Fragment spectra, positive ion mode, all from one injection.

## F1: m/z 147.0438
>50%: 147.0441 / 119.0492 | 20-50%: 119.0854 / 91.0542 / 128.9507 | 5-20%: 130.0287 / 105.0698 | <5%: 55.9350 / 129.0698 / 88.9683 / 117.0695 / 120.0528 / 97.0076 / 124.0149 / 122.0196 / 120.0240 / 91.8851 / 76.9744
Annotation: Composition C9H7O2+; not identified further. Possibly formed in the source. RT = 1.9 min

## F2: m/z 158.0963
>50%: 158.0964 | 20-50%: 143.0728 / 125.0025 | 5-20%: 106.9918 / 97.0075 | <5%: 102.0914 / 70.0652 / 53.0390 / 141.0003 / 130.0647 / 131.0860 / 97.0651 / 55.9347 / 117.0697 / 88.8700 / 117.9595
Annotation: Composition C11H12N+; not identified further. RT = 1.9 min

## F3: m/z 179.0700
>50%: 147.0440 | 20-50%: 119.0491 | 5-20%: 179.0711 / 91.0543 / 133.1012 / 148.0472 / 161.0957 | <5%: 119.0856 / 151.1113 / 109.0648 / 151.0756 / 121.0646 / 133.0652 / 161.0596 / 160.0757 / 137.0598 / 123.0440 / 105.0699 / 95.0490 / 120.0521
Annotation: Tentatively Methyl 4-hydroxycinnamate, COC(=O)C=Cc1ccc(O)cc1 or a related isomer (C10H10O3, [M+H]+). RT = 2.0 min.
Assigned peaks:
91.0543: C7H7+
119.0491: C8H7O+
147.0440: C9H7O2+
179.0711: C10H11O3+ precursor
Chance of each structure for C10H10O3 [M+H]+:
Methyl 4-hydroxycinnamate, COC(=O)C=Cc1ccc(O)cc1: 0.39
Coniferyl aldehyde, COc1cc(C=CC=O)ccc1O: 0.07
none of these: 0.54

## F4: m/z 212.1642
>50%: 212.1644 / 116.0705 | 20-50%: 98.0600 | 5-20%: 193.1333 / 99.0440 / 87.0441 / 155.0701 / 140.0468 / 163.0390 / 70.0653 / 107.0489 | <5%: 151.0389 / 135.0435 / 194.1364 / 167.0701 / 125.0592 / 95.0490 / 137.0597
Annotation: C12H22NO2+; most likely C12H21NO2 as [M+H]+. No structure assigned. RT = 2.0 min.
Assigned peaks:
70.0653: C4H8N+
87.0441: C4H7O2+
95.0490: C6H7O+
98.0600: C5H8NO+
99.0440: C5H7O2+
107.0489: C7H7O+
116.0705: C5H10NO2+
125.0592: C7H9O2+
212.1644: C12H22NO2+ precursor
Chance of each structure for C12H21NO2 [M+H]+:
4-[2-(cyclohexen-1-yl)ethylamino]butanoic acid, O=C(O)CCCNCCC1=CCCCC1: 0.14
none of these: 0.86

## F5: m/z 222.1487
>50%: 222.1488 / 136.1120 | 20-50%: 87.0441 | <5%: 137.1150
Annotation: Tentative composition C13H20NO2+. RT = 2.0 min.
Assigned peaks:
87.0441: C4H7O2+
136.1120: C9H14N+
222.1488: C13H20NO2+ precursor

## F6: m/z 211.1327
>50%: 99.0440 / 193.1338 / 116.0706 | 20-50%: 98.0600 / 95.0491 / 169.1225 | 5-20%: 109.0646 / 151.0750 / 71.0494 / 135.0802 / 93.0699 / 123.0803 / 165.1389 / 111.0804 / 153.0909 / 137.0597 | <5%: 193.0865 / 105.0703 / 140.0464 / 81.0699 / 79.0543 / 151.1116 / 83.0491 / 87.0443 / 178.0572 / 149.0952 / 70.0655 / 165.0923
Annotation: C12H19O3+; most likely C12H18O3 as [M+H]+. No structure assigned. RT = 2.0 min.
Assigned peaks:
71.0494: C4H7O+
93.0699: C7H9+
95.0491: C6H7O+
99.0440: C5H7O2+
105.0703: C8H9+
109.0646: C7H9O+
111.0804: C7H11O+
123.0803: C8H11O+
135.0802: C9H11O+
137.0597: C8H9O2+
151.0750: C9H11O2+
153.0909: C9H13O2+
169.1225: C10H17O2+

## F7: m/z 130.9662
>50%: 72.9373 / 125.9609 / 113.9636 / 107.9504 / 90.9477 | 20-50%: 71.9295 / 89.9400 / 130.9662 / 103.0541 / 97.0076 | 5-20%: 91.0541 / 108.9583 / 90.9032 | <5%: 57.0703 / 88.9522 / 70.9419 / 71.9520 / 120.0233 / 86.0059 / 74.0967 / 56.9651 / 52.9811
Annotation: Likely inorganic or metal-containing ion. RT = 2.1 min

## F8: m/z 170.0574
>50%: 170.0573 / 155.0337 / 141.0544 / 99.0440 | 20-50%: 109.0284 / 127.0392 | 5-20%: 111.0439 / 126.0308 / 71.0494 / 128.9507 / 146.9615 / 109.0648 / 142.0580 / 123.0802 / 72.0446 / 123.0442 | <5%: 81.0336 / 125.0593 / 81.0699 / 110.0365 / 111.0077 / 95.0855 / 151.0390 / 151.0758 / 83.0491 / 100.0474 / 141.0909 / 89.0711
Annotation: By mass alone: 155.0337 C7H7O4+, 141.0544 C7H9O3+, 127.0392 C6H7O3+, 125.0593 C7H9O2+, 123.0442 C7H7O2+, 111.0439 C6H7O2+, 109.0648 C7H9O+, 109.0284 C6H5O2+, 99.0440 C5H7O2+, 81.0336 C5H5O+, 72.0446 C3H6NO+, 71.0494 C4H7O+. RT = 2.1 min

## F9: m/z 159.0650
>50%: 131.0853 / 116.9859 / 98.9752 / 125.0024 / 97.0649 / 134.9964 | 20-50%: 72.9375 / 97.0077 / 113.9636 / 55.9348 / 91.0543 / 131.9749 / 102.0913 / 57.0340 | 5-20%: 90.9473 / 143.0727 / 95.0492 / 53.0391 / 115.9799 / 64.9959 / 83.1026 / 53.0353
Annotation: Tentative composition C7H11O4+. A better scan would help confirm this. RT = 2.1 min

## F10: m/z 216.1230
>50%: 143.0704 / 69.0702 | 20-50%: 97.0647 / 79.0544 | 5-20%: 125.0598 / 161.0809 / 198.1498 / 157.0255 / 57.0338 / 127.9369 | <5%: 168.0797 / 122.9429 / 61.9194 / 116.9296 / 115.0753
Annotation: Tentative composition C10H18NO4+. RT = 2.1 min.
Assigned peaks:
57.0338: C3H5O+
69.0702: C5H9+
79.0544: C6H7+
97.0647: C6H9O+
115.0753: C6H11O2+
125.0598: C7H9O2+
143.0704: C7H11O3+
161.0809: C7H13O4+

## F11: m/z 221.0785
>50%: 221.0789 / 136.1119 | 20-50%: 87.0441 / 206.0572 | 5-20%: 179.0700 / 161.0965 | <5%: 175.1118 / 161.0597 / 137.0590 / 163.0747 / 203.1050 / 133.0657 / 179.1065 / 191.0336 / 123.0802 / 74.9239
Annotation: By mass alone: 123.0802 C8H11O+, 87.0441 C4H7O2+. RT = 2.1 min

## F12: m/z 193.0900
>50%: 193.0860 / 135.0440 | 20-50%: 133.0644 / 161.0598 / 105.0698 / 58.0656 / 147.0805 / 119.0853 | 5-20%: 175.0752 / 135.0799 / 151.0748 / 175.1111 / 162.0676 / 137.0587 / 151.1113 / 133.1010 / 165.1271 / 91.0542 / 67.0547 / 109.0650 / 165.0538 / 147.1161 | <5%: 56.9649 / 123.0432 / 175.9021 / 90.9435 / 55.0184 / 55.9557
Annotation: By mass alone: 133.1010 C10H13+, 119.0853 C9H11+. RT = 2.1 min

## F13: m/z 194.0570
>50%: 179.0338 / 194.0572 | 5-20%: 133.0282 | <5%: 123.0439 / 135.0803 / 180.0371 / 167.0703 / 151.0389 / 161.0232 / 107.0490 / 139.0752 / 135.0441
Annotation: Reads as calcium adduct ion (CaC4H14N2O4+). RT = 2.2 min

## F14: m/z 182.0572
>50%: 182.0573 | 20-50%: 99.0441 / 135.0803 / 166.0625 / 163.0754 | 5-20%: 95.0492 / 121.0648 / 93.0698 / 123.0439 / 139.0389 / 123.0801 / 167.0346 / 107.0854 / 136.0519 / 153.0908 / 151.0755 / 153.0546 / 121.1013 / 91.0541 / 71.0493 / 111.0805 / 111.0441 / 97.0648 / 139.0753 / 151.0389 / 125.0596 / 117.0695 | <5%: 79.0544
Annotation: Mass differences fit CH2O2 to 136.0519. By mass alone: 153.0546 C8H9O3+, 139.0389 C7H7O3+, 125.0596 C7H9O2+, 123.0439 C7H7O2+, 121.0648 C8H9O+, 117.0695 C9H9+, 111.0441 C6H7O2+, 99.0441 C5H7O2+, 91.0541 C7H7+, 79.0544 C6H7+, 71.0493 C4H7O+. Commonly read as 91.0541 (benzyl or tropylium), though other structures fit. RT = 2.2 min

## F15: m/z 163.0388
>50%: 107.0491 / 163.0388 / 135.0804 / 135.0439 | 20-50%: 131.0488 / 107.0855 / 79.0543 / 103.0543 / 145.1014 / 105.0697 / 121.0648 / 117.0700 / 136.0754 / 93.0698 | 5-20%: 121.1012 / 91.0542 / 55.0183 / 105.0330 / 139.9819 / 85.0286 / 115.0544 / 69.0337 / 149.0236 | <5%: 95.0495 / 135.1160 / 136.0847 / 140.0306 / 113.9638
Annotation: Composition C9H7O3+; not identified further. RT = 2.2 min

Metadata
Organism or sample type: Homo sapiens
Mass spectrometer: Q Exactive
This injection: treatment: baseline (normal sleep); material: stool; extract: ethanol-water (9:1); time: visit 1; method: C18 reverse phase, positive mode, Q Exactive
Data set: ONR Primary - Stool
Keywords: metabolomics, GNPS, Humans, Sleep
